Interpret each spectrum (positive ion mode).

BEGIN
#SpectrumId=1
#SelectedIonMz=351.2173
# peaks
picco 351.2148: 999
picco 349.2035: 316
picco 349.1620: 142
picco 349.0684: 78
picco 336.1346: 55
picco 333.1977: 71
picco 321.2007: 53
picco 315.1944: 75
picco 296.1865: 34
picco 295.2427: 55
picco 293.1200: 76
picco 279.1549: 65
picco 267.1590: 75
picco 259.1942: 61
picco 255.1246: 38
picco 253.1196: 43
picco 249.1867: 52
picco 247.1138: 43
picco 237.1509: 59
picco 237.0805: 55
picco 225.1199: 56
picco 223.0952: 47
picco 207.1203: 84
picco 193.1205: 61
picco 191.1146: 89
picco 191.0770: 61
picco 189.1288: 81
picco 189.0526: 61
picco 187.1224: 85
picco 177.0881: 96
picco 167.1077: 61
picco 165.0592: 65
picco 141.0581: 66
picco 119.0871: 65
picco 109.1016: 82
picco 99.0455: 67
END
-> Best ion formula, uncertain: C20H31O5+. A better scan would help confirm this. Retention time: 3.9 min.

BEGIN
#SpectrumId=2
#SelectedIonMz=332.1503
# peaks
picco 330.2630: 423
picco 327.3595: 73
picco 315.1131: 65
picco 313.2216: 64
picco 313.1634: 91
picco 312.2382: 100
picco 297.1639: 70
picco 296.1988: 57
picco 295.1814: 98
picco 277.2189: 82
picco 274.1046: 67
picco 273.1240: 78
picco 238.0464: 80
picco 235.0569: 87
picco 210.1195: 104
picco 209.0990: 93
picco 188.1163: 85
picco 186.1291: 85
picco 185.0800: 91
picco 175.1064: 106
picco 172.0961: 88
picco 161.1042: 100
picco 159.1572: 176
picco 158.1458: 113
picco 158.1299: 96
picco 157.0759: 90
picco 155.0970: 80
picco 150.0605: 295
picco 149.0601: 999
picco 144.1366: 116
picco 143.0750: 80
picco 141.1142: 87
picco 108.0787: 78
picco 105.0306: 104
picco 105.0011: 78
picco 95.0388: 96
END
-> Best ion formula, uncertain: C18H22NO5+. A better scan would help confirm this. Retention time: 4.0 min.

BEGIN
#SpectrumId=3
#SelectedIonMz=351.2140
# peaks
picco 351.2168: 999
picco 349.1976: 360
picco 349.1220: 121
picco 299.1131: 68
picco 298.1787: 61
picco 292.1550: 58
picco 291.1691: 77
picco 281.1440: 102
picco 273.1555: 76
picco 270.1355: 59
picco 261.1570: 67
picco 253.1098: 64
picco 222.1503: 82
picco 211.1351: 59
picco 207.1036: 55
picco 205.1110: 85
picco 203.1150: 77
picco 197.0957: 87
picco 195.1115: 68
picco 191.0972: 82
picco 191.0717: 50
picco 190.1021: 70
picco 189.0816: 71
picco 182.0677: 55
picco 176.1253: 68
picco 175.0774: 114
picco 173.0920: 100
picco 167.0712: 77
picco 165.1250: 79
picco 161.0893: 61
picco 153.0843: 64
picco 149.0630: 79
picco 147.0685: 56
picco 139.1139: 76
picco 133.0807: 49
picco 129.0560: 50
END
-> Best ion formula, uncertain: C20H31O5+. A better scan would help confirm this. Retention time: 4.0 min.

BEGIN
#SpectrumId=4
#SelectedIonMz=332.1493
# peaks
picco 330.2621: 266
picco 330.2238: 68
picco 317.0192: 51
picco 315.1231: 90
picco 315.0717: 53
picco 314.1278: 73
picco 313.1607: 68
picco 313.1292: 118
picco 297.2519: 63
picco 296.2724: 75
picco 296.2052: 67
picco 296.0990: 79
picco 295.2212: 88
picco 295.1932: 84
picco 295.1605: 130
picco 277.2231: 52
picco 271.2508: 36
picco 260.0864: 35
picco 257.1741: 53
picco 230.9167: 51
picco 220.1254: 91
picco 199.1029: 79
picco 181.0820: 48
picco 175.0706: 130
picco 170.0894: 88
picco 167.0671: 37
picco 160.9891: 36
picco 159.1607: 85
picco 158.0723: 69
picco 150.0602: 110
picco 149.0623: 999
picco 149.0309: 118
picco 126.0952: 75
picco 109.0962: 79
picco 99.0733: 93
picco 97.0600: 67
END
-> Best ion formula, uncertain: C18H22NO5+. A better scan would help confirm this. Much of the strong signal is not assigned to this ion. Retention time: 4.0 min.

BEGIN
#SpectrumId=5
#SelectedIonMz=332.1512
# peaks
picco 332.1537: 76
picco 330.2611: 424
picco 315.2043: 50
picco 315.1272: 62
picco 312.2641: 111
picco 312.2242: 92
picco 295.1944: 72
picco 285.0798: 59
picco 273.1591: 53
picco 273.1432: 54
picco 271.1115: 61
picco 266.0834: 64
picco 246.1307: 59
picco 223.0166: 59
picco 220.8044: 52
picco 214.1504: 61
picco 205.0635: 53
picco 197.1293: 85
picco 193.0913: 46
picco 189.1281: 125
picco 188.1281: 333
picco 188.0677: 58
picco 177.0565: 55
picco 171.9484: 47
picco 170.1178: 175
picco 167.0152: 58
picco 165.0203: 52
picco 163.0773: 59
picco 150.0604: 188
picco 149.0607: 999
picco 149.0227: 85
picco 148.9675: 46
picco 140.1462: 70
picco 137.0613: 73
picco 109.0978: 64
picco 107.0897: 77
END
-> Best ion formula, uncertain: C18H22NO5+. A better scan would help confirm this. Estimated probability 0.81. Retention time: 4.0 min.
Fragment ions: 266.0834 C16H12NO3+; 205.0635 C15H9O+; 189.1281 C13H17O+; 177.0565 C10H9O3+; 170.1178 C9H16NO2+; 149.0607 C9H9O2+; 149.0227 C8H5O3+; 137.0613 C8H9O2+
Possible structures for C18H18O5 [M+NH4]+ (probability): Diethylene glycol dibenzoate, O=C(OCCOCCOC(=O)c1ccccc1)c1ccccc1: 10%; none of these: 90%

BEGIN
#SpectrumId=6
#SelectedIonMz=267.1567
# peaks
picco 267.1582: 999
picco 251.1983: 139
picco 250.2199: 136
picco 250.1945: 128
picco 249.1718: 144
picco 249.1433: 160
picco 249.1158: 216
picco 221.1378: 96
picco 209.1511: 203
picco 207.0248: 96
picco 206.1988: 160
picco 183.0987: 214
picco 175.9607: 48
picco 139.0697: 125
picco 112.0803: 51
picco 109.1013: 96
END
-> Best ion formula, uncertain: C15H23O4+. A better scan would help confirm this. Much of the strong signal is not assigned to this ion. Retention time: 4.0 min.

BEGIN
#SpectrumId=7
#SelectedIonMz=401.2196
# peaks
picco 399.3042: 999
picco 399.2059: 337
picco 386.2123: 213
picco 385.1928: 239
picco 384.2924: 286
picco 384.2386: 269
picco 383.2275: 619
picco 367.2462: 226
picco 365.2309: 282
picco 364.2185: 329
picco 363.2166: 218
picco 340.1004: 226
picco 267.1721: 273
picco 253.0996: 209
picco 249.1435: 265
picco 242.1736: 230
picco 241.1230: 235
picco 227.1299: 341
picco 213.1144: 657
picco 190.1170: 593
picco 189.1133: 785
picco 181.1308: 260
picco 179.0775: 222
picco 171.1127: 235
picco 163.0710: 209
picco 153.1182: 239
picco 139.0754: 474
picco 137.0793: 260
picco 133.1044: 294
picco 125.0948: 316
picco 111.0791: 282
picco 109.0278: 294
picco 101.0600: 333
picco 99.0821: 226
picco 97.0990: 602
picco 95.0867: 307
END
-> Low-mass fragments fit 99.0821 C6H11O+, 95.0867 C7H11+. Retention time: 4.1 min.

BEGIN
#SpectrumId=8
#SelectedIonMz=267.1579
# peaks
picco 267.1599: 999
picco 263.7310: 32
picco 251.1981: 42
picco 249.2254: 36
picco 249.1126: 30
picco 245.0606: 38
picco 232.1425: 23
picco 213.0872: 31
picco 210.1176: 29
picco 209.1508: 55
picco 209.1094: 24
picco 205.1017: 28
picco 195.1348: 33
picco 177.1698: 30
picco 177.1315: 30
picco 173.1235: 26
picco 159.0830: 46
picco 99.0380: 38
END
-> Best ion formula, uncertain: C15H23O4+. A better scan would help confirm this. Retention time: 4.2 min.

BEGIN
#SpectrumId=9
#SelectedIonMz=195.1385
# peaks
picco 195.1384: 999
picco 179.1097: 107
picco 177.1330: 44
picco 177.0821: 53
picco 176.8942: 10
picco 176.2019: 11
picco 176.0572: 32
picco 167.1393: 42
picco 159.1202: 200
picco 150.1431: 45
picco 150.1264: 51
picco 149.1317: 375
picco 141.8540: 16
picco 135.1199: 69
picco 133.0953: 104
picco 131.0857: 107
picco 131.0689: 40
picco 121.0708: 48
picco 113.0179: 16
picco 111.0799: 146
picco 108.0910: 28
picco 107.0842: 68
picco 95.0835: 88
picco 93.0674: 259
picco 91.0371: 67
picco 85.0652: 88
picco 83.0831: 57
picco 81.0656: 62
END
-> The ion is C12H19O2+. Retention time: 4.2 min.

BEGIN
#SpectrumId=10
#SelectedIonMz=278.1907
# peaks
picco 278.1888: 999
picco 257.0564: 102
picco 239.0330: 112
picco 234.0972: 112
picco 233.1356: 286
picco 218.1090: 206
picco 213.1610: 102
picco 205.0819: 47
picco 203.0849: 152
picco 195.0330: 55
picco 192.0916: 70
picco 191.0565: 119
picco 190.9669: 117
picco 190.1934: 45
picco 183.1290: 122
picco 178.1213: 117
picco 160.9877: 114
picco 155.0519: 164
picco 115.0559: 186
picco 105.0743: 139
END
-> Best ion formula, uncertain: C20H24N+. A better scan would help confirm this. Retention time: 4.3 min.

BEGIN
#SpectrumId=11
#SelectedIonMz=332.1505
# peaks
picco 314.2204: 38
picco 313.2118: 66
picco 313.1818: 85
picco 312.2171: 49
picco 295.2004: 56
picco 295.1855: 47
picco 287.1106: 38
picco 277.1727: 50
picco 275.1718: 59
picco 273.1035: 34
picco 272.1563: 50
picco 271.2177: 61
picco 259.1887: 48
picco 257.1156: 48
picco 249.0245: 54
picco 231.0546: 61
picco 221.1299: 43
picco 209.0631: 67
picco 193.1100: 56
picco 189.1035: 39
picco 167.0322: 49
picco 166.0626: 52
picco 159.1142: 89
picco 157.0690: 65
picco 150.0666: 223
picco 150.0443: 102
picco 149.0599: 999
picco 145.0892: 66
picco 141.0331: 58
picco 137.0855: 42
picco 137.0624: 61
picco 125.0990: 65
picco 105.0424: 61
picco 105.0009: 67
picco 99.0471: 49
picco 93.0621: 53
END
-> Ion C18H22NO5+, likely [M+NH4]+ of C18H18O5; structure open. A better scan would help confirm this. Estimated probability 0.86. Retention time: 4.4 min.
Fragment ions: 257.1156 C16H17O3+; 167.0322 C8H7O4+; 149.0599 C9H9O2+
Possible structures for C18H18O5 [M+NH4]+ (probability): Diethylene glycol dibenzoate, O=C(OCCOCCOC(=O)c1ccccc1)c1ccccc1: 43%; none of these: 57%

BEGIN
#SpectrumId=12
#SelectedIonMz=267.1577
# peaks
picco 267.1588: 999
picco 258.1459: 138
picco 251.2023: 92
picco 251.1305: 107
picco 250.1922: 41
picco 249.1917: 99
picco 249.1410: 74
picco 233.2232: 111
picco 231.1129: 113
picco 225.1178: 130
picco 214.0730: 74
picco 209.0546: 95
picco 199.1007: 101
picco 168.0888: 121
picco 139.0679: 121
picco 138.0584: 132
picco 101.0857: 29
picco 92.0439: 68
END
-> The ion is C15H23O4+. A better scan would help confirm this. Retention time: 4.4 min.

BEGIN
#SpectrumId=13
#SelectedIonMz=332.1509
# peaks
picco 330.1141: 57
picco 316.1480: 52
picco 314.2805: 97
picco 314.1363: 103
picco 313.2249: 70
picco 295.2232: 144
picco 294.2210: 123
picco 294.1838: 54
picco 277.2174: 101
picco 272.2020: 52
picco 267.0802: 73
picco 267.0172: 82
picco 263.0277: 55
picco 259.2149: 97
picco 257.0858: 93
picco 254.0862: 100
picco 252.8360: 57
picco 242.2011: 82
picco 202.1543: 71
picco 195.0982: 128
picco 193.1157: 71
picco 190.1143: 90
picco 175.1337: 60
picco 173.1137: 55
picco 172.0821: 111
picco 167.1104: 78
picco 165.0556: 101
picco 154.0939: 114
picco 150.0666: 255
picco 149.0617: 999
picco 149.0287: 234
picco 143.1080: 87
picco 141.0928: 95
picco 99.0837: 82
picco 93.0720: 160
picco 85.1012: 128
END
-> The ion is C18H22NO5+. A better scan would help confirm this. Much of the strong signal is not assigned to this ion. Retention time: 4.4 min.

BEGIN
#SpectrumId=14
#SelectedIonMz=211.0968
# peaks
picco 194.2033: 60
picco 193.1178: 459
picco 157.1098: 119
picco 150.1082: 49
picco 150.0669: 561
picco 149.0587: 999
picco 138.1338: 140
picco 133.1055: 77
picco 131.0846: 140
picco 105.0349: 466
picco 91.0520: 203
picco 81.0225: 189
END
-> Ion C11H15O4+, likely [M+H]+ of C11H14O4; structure open. A better scan would help confirm this. Estimated probability 0.72. Retention time: 4.4 min.
Fragment ions: 149.0587 C9H9O2+; 131.0846 C10H11+; 105.0349 C7H5O+

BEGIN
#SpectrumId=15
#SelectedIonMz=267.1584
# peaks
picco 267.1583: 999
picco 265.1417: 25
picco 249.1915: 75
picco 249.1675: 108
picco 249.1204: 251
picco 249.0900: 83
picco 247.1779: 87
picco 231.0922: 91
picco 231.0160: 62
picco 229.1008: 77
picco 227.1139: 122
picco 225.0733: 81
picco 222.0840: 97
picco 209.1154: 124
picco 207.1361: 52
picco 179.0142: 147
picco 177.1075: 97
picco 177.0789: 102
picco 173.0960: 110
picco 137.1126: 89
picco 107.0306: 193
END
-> Best ion formula, uncertain: C15H23O4+. A better scan would help confirm this. Retention time: 4.4 min.

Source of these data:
Sample origin: Homo sapiens
Acquired on: maXis
Extract: 80% methanol
Clinical group: deceased
Material: skin swab
Treatment: decomposition of donor body outdoors
Method: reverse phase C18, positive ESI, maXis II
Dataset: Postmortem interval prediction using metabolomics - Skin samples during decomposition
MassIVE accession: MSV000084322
